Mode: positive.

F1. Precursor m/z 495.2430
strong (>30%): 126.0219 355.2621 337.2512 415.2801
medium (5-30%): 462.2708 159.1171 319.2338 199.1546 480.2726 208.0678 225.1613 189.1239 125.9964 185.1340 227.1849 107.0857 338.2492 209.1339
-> Mass differences fit HPO3 to 415.2801. By mass alone: 159.1171 C12H15+, 107.0857 C8H11+. tR 265 s.

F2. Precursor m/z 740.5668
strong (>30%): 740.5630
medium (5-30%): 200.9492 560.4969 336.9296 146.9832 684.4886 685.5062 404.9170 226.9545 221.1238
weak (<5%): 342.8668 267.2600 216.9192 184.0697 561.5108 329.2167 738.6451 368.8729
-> Composition C40H79NNaO9+; not identified further. Another ion of the same compound would help confirm this. tR 501 s.

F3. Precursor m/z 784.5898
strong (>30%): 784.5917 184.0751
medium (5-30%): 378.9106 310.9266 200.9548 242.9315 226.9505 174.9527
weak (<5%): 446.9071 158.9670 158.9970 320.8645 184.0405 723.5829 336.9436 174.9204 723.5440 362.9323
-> Ion formula probably C44H83NO8P+. A better scan would help confirm this. tR 521 s.

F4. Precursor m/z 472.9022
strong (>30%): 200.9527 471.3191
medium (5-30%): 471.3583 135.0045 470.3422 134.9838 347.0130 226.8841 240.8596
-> Likely inorganic or metal-containing ion. Confidence 0.80. tR 530 s.

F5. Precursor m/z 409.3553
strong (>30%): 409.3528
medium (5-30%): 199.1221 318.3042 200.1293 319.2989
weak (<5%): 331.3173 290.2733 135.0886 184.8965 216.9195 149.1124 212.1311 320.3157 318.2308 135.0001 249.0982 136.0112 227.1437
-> Formula candidates: C28H45N2+ (44% of fragment height). tR 559 s.

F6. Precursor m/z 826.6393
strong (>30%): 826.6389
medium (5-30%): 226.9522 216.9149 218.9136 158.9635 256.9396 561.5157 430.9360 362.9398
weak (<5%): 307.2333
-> Ion formula probably C45H89NNaO10+. Another ion of the same compound would help confirm this. tR 567 s.

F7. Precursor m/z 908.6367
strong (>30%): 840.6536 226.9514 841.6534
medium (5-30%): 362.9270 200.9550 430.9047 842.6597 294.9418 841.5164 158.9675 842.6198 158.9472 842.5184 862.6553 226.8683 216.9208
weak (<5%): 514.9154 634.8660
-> Ion formula probably C49H91NNaO12+. Another ion of the same compound would help confirm this. Confidence 0.51. tR 585 s.

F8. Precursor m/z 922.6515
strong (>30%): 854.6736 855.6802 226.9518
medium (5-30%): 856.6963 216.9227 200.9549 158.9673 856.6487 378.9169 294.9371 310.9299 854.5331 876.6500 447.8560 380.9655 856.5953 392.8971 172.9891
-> Ion formula probably C52H93NO10P+. tR 613 s.

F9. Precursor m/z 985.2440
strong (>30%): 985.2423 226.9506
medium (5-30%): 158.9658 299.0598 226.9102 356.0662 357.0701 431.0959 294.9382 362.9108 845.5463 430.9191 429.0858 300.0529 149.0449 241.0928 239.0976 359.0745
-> Likely siloxane background ion. A better scan would help confirm this. Confidence 0.93. tR 703 s.

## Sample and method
Source given for the study: animalia
Instrument: maXis
Preparation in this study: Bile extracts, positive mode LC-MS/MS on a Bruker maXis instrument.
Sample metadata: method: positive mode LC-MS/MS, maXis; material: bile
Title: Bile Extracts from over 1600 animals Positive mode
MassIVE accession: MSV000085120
